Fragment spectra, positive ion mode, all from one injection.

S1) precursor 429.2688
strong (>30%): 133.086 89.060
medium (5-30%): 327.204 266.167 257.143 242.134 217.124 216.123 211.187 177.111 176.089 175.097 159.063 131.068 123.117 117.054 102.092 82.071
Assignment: Best ion formula, uncertain: C19H41O10+. Retention time: 11.4 min.
Fragment ions: 177.111 C8H17O4+ | 175.097 C8H15O4+ | 133.086 C6H13O3+ | 123.117 C9H15+ | 117.054 C5H9O3+ | 89.060 C4H9O2+

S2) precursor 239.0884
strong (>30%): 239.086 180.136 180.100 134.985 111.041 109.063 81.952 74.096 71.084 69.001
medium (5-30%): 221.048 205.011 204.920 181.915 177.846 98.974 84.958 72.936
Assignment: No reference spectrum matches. No formula scored well. Low-mass fragments fit 74.096 C4H12N+, 71.084 C5H11+. Retention time: 11.5 min.

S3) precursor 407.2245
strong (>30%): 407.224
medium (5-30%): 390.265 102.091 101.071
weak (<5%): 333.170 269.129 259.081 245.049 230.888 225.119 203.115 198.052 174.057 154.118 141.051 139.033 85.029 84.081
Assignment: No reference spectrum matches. No formula scored well. Low-mass fragments fit 101.071 C4H9N2O+, 85.029 C4H5O2+, 84.081 C5H10N+. Commonly read as 84.081 (lysine or pipecolate immonium), though other structures fit. Retention time: 11.5 min.

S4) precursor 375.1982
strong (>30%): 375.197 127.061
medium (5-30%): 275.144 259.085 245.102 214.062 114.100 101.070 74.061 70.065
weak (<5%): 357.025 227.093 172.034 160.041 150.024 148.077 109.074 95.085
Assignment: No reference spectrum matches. No formula scored well. Low-mass fragments fit 101.070 C4H9N2O+, 95.085 C7H11+, 70.065 C4H8N+. Retention time: 11.5 min.

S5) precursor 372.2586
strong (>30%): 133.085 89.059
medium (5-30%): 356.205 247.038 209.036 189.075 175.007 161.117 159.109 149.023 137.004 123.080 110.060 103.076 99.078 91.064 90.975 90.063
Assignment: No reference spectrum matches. No formula scored well. Low-mass fragments fit 110.060 C6H8NO+, 89.059 C4H9O2+. Commonly read as 89.059 (polyethylene glycol unit), though other structures fit. Retention time: 11.5 min.

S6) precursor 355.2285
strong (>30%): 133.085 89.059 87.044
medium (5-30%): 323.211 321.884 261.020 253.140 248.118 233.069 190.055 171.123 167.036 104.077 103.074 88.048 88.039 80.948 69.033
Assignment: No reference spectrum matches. No formula scored well. Low-mass fragments fit 171.123 C7H15N4O+, 89.059 C4H9O2+, 88.039 C3H6NO2+, 87.044 C4H7O2+. Commonly read as 89.059 (polyethylene glycol unit), though other structures fit. Retention time: 11.5 min.

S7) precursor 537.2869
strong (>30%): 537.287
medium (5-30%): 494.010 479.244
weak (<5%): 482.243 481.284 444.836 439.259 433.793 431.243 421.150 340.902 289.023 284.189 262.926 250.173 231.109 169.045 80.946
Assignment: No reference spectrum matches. No formula scored well. Retention time: 11.6 min.

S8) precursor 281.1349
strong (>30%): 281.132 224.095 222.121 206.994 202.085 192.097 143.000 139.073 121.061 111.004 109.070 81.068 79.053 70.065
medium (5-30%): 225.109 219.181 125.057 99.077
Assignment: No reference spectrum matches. No formula scored well. Low-mass fragments fit 70.065 C4H8N+. Commonly read as 70.065 (proline immonium), though other structures fit. Retention time: 11.6 min.

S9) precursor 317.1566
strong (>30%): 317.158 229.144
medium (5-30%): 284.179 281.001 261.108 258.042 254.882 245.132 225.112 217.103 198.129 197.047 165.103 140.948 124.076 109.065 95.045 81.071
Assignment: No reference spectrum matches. No formula scored well. Low-mass fragments fit 109.065 C7H9O+. Retention time: 11.6 min.

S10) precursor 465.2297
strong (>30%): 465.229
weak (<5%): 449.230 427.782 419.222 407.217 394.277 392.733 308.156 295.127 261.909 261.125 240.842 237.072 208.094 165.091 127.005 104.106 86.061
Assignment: Best ion formula, uncertain: C19H38NaO11+. Another ion of the same compound would help confirm this. Retention time: 11.6 min.

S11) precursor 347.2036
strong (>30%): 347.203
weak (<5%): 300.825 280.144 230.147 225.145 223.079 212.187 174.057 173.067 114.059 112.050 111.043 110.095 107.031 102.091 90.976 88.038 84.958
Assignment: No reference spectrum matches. No formula scored well. Low-mass fragments fit 112.050 C4H6N3O+, 110.095 C7H12N+. Retention time: 11.7 min.

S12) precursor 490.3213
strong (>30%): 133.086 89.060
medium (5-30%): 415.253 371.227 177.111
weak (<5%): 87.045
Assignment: [M+NH4]+ of C21H44O11, probably COCCOCCOCCOCCOCCOCCOCCOCCOCCOCCO. Retention time: 11.7 min.
Fragment ions: 415.253 C18H39O10+ | 371.227 C16H35O9+ | 177.111 C8H17O4+ | 133.086 C6H13O3+ | 89.060 C4H9O2+ | 87.045 C4H7O2+
Ranked candidates for C21H44O11 [M+NH4]+: COCCOCCOCCOCCOCCOCCOCCOCCOCCOCCO: 0.71 | none of these: 0.29

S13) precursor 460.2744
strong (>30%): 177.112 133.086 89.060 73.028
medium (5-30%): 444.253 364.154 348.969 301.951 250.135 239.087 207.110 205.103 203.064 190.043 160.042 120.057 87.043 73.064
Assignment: Best ion formula, uncertain: C19H42NO11+. Retention time: 11.7 min.
Fragment ions: 250.135 C18H18O+• | 177.112 C8H17O4+ | 133.086 C6H13O3+ | 120.057 C8H8O+• | 89.060 C4H9O2+ | 87.043 C4H7O2+ | 73.064 C4H9O+ | 73.028 C3H5O2+
Ranked candidates for C19H38O11 [M+NH4]+: O=C(O)CCOCCOCCOCCOCCOCCOCCOCCOCCO: 0.48 | none of these: 0.52

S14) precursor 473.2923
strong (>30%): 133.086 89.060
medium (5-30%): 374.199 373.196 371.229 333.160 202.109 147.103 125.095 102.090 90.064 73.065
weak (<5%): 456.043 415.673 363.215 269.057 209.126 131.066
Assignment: Best ion formula, uncertain: C21H45O11+. Another ion of the same compound would help confirm this. Retention time: 11.8 min.
Fragment ions: 133.086 C6H13O3+ | 125.095 C8H13O+ | 89.060 C4H9O2+ | 73.065 C4H9O+

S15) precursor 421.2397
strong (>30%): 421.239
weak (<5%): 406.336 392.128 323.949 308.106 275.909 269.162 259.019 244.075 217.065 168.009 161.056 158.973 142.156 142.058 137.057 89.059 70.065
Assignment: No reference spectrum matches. No formula scored well. Low-mass fragments fit 89.059 C4H9O2+, 70.065 C4H8N+. Commonly read as 89.059 (polyethylene glycol unit), 70.065 (proline immonium), though other structures fit. Retention time: 11.8 min.

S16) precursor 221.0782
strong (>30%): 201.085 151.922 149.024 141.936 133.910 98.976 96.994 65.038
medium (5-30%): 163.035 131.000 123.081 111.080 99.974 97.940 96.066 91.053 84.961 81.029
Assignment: Best ion formula, uncertain: C10H14NaO4+. Much of the strong signal is not assigned to this ion. Retention time: 11.8 min.

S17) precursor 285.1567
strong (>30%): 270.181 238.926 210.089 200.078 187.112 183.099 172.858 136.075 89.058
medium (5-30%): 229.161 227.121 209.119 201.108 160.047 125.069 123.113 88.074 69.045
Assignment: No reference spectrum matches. No formula scored well. Low-mass fragments fit 69.045 C3H5N2+. Retention time: 11.8 min.

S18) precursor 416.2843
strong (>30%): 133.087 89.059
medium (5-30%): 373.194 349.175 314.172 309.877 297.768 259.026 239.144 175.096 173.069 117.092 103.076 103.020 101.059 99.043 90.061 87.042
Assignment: Likely formula C18H38O9 ([M+NH4]+, ion C18H42NO9+). Retention time: 11.9 min.
Fragment ions: 175.096 C8H15O4+ | 133.087 C6H13O3+ | 117.092 C6H13O2+ | 103.076 C5H11O2+ | 101.059 C5H9O2+ | 99.043 C5H7O2+ | 89.059 C4H9O2+
Ranked candidates for C18H38O9 [M+NH4]+: 3,6,9,12,15,18,21,24-octaoxahexacosan-1-ol, CCOCCOCCOCCOCCOCCOCCOCCOCCO: 0.14 | OCCOCCOCCOCCCOCCCOCCOCCOCCO: 0.10 | OCCOCCOCCOCCCCOCCOCCOCCOCCO: 0.07 | none of these: 0.69

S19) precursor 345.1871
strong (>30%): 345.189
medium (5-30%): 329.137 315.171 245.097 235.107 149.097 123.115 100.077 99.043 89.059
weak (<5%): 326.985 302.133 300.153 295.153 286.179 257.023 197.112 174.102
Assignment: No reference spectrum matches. No formula scored well. Low-mass fragments fit 174.102 C10H12N3+, 89.059 C4H9O2+. Commonly read as 89.059 (polyethylene glycol unit), though other structures fit. Retention time: 11.9 min.

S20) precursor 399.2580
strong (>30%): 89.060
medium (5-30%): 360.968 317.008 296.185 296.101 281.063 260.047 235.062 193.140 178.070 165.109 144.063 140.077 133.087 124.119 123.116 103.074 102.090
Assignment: Likely formula C18H38O9 ([M+H]+, ion C18H39O9+). Retention time: 11.9 min.
Fragment ions: 123.116 C9H15+ | 89.060 C4H9O2+
Ranked candidates for C18H38O9 [M+H]+: OCCOCCOCCOCCCCOCCOCCOCCOCCO: 0.29 | OCCOCCOCCOCCCOCCCOCCOCCOCCO: 0.26 | 3,6,9,12,15,18,21,24-octaoxahexacosan-1-ol, CCOCCOCCOCCOCCOCCOCCOCCOCCO: 0.09 | none of these: 0.36

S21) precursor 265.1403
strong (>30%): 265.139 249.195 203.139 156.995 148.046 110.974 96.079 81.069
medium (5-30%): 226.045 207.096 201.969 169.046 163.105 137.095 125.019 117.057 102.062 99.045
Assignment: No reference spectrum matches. No formula scored well. Low-mass fragments fit 99.045 C5H7O2+, 81.069 C6H9+. Retention time: 12.0 min.

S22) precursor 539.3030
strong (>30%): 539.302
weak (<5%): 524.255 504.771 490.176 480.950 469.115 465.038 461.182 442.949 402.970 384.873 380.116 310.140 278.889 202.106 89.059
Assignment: The ion is C23H48NaO12+. Another ion of the same compound would help confirm this. Retention time: 12.0 min.

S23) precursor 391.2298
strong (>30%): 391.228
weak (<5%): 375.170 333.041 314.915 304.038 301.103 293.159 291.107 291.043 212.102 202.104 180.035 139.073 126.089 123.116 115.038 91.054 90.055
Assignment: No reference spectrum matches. No formula scored well. Low-mass fragments fit 123.116 C9H15+, 115.038 C5H7O3+, 91.054 C7H7+, 90.055 C3H8NO2+. Commonly read as 91.054 (benzyl or tropylium), though other structures fit. Retention time: 12.0 min.

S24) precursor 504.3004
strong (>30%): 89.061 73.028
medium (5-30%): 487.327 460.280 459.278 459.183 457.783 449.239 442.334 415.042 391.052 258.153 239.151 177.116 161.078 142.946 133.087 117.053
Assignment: Best ion formula, uncertain: C21H46NO12+. Retention time: 12.1 min.

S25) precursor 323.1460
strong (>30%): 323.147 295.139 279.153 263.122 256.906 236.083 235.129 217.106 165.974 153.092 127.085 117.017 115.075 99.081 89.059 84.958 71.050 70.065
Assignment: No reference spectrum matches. No formula scored well. Low-mass fragments fit 153.092 C9H13O2+, 115.075 C6H11O2+, 99.081 C6H11O+, 89.059 C4H9O2+, 70.065 C4H8N+. Commonly read as 89.059 (polyethylene glycol unit), 70.065 (proline immonium), though other structures fit. Retention time: 12.1 min.

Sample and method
Sample origin: Homo sapiens
Instrument: 6540 Q-TOF LC/MS
Study design: Human MAIT cells from healthy donors were stimulated for 16 h with cytokines (IL-12/IL-18), anti-CD3/CD28 antibodies or both, and compared with unstimulated cells. The study asks how TCR-dependent and TCR-independent stimulation change the intracellular metabolome.
Time: 16 h
Treatment: unstimulated control
Material: MAIT cells (CD161+ TCR Va7.2+), intracellular extract
Title: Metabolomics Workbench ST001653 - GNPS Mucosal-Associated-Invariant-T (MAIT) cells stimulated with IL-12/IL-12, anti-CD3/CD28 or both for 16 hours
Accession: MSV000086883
